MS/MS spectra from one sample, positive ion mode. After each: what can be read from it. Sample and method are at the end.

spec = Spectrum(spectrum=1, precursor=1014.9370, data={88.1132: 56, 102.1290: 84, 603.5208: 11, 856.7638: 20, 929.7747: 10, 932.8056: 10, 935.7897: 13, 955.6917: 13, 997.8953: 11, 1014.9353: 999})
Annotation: Ion formula probably C65H124NO6+. This scan alone may not settle the call. Observed at 656 s.

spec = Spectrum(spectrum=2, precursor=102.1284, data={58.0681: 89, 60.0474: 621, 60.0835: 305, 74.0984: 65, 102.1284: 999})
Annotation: Ion formula probably C6H16N+. Observed at 659 s.

spec = Spectrum(spectrum=3, precursor=836.8066, data={537.5147: 567, 549.4867: 104, 551.5029: (126, "C35H67O4+"), 563.5251: 999, 565.5339: 119, 577.5172: 319, 819.7778: (123, "C53H103O5+ loss of NH3")})
Annotation: The ion is C53H106NO5+. Class: Glycerolipids. This scan alone may not settle the call. Observed at 660 s.

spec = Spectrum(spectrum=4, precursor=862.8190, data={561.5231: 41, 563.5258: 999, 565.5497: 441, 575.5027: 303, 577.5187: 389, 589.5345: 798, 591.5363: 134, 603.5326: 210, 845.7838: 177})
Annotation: The ion is C55H108NO5+. This scan alone may not settle the call. Observed at 660 s.

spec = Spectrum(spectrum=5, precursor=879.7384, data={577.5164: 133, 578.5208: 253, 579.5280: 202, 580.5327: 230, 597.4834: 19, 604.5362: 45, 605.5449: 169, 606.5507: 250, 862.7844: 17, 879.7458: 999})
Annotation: Ion formula probably C57H99O6+. Another ion of the same compound would help confirm this. Observed at 660 s.

spec = Spectrum(spectrum=6, precursor=888.8376, data={575.5003: (93, "C37H67O4+"), 587.5074: 54, 589.5204: (999, "C38H69O4+"), 591.5423: 548, 601.5179: 411, 603.5320: (373, "C39H71O4+"), 615.5349: 89, 617.5628: 47, 871.7819: 172})
Annotation: Ion formula probably C57H110NO5+. Observed at 662 s.

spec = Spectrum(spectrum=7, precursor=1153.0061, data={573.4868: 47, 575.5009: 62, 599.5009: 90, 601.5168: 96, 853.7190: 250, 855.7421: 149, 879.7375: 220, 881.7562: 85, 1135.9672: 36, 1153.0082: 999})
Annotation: The ion is C73H134NO8+. Observed at 664 s.

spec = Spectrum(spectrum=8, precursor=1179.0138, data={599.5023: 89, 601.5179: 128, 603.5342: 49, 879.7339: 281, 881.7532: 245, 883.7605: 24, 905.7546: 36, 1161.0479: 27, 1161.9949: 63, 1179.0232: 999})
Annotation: Ion formula probably C75H136NO8+. Observed at 664 s.

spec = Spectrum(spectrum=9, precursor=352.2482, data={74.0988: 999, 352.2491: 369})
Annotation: The ion is C20H34NO4+. This scan alone may not settle the call. Observed at 670 s.

spec = Spectrum(spectrum=10, precursor=492.4049, data={102.1286: (999, "C6H16N+"), 404.3920: 70, 492.4071: (512, "C30H54NO4+ (precursor)")})
Annotation: Ion formula probably C30H54NO4+. Observed at 670 s.

spec = Spectrum(spectrum=11, precursor=874.6500, data={263.2375: (77, "C18H31O+"), 573.4880: (78, "C37H65O4+"), 575.5020: (999, "C37H67O4+"), 576.5093: (95, "C33H71NO4P+"), 577.5168: (847, "C37H69O4+"), 601.5176: (968, "C39H69O4+"), 603.5327: (533, "C39H71O4+"), 839.7476: 64, 857.7572: 399, 871.9850: 64})
Annotation: Ion formula probably C48H93NO10P+. Observed at 671 s.

spec = Spectrum(spectrum=12, precursor=903.7411, data={265.2525: (44, "C18H33O+"), 601.5178: 183, 602.5223: 346, 603.5325: 857, 604.5359: 999, 605.5490: 205, 606.5491: 296, 630.5536: 67, 886.7917: 272, 900.9299: 53})
Annotation: Ion formula probably C57H100NaO6+. Another ion of the same compound would help confirm this. Observed at 673 s.

spec = Spectrum(spectrum=13, precursor=1155.0247, data={573.4868: 33, 575.5016: 55, 577.5119: 60, 599.4990: 101, 601.5178: 108, 603.5339: 90, 855.7440: (276, "C55H99O6+"), 857.7605: (62, "C55H101O6+"), 881.7545: (293, "C57H101O6+"), 1155.0269: (999, "C73H136NO8+ (precursor)")})
Annotation: [M+NH4]+ of C73H132O8; a weak lead is CCCCCC=CCC=CCCCCCCCC(=O)OCC(COC(=O)CCCCCCCC=CCC=CCCCCC)OC(=O)CCCCCC(CCCCCCCCCCC)OC(=O)CCCCCCCCCCCCCCC or something close to it. Observed at 674 s.
Structure candidates for C73H132O8 [M+NH4]+, most likely first: CCCCCC=CCC=CCCCCCCCC(=O)OCC(COC(=O)CCCCCCCC=CCC=CCCCCC)OC(=O)CCCCCCCC(CCCCCCCCC)OC(=O)CCCCCCCCCCCCCCC: 0.22; CCCCCC=CCC=CCCCCCCCC(=O)OCC(COC(=O)CCCCCCCC=CCC=CCCCCC)OC(=O)CCCCCC(CCCCCCCCCCC)OC(=O)CCCCCCCCCCCCCCC: 0.18; CCCCCC=CCC=CCCCCCCCC(=O)OCC(COC(=O)CCCCCCCC=CCC=CCCCCC)OC(=O)CCCC(CCCCCCCCCCCCC)OC(=O)CCCCCCCCCCCCCCC: 0.13; none of these: 0.47

spec = Spectrum(spectrum=14, precursor=579.2885, data={301.1402: (999, "C16H22NaO4+"), 579.2937: (138, "C32H44NaO8+ (precursor)")})
Annotation: The ion is C32H44NaO8+. This scan alone may not settle the call. Observed at 675 s.

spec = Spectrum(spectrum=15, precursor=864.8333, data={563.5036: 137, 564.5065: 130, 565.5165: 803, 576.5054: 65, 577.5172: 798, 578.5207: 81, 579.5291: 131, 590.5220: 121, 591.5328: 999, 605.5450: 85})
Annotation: Ion formula probably C55H110NO5+. Observed at 676 s.

spec = Spectrum(spectrum=16, precursor=890.8536, data={575.5007: 54, 577.5166: (140, "C37H69O4+"), 589.5177: 136, 590.5190: 107, 591.5329: (999, "C38H71O4+"), 593.5754: 210, 603.5323: 526, 605.5420: 117, 617.5577: 232, 873.7960: 81})
Annotation: Ion formula probably C57H112NO5+. This scan alone may not settle the call. Observed at 676 s.

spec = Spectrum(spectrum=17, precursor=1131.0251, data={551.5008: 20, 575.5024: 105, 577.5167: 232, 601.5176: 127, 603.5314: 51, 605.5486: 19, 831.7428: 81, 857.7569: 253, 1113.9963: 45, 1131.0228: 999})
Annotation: Ion C71H136NO8+, likely [M+NH4]+ of C71H132O8; structure open. Observed at 684 s.

spec = Spectrum(spectrum=18, precursor=892.8621, data={577.5176: 231, 579.5275: 50, 591.5320: 391, 592.5377: 322, 593.5724: 999, 603.5359: 55, 604.5383: 162, 605.5437: 361, 619.5994: (651, "C41H79O3+"), 875.8365: 126})
Annotation: The ion is C57H114NO5+. This scan alone may not settle the call. Observed at 689 s.

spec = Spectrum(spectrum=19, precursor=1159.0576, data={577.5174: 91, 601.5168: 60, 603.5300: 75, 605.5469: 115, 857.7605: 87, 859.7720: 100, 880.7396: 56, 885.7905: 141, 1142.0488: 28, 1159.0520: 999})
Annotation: Ion C73H140NO8+, likely [M+NH4]+ of C73H136O8; structure open. Observed at 697 s.

spec = Spectrum(spectrum=20, precursor=691.4138, data={301.1412: (290, "C16H22NaO4+"), 413.2646: (999, "C24H38NaO4+"), 691.4161: (337, "C40H60NaO8+ (precursor)")})
Annotation: Ion formula probably C40H60NaO8+. This scan alone may not settle the call. Observed at 701 s.

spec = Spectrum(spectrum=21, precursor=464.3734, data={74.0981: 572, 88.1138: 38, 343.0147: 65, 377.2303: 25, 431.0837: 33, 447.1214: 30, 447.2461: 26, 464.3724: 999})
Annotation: Ion formula probably C28H50NO4+. This scan alone may not settle the call. Observed at 704 s.

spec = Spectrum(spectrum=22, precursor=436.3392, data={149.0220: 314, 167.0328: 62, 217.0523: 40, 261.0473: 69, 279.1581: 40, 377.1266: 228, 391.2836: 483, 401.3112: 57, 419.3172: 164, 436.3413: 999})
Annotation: The ion is C26H46NO4+. This scan alone may not settle the call. Observed at 706 s.

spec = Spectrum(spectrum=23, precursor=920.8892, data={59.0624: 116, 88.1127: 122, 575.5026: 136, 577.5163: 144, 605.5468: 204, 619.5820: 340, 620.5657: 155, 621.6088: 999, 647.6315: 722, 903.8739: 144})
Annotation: Ion formula probably C59H116NO5+. What was isolated is the M+2 isotope of that ion. Observed at 707 s.

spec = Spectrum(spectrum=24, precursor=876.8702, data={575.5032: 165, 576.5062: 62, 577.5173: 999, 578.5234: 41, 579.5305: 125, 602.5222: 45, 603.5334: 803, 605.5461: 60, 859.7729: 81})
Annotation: Ion formula probably C57H114NO4+. Another ion of the same compound would help confirm this. Much of the strong signal is not assigned to this ion. Observed at 709 s.

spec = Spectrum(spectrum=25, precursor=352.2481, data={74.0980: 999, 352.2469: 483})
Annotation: The ion is C20H34NO4+. This scan alone may not settle the call. Observed at 711 s.

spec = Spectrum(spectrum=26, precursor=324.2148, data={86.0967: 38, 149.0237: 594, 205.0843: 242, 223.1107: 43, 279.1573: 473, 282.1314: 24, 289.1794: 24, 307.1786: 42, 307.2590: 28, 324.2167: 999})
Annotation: Ion formula probably C18H30NO4+. This scan alone may not settle the call. Observed at 727 s.

spec = Spectrum(spectrum=27, precursor=1071.0070, data={547.4695: 7, 575.4985: 100, 603.5330: (48, "C39H71O4+"), 771.7183: (150, "C51H95O4+"), 773.7361: (52, "C51H97O4+"), 797.7365: (63, "C53H97O4+"), 799.7531: (63, "C53H99O4+"), 1053.9769: (22, "C69H129O6+ loss of NH3"), 1071.0034: (999, "C69H132NO6+ (precursor)")})
Annotation: Ion formula probably C69H132NO6+. Observed at 736 s.

spec = Spectrum(spectrum=28, precursor=874.6443, data={575.5020: (999, "C37H67O4+"), 577.5174: (685, "C37H69O4+"), 601.5178: (831, "C39H69O4+"), 603.5329: (265, "C39H71O4+"), 689.6428: (242, "C45H85O4+ loss of C3H8NO6P"), 857.7559: 173, 874.6392: 72})
Annotation: Ion formula probably C48H93NO10P+. Observed at 744 s.

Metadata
Organism: Mus musculus
Run details: strain: C57BL/6; treatment: high-fat diet; time: 24 weeks of age; material: sciatic nerve
Study: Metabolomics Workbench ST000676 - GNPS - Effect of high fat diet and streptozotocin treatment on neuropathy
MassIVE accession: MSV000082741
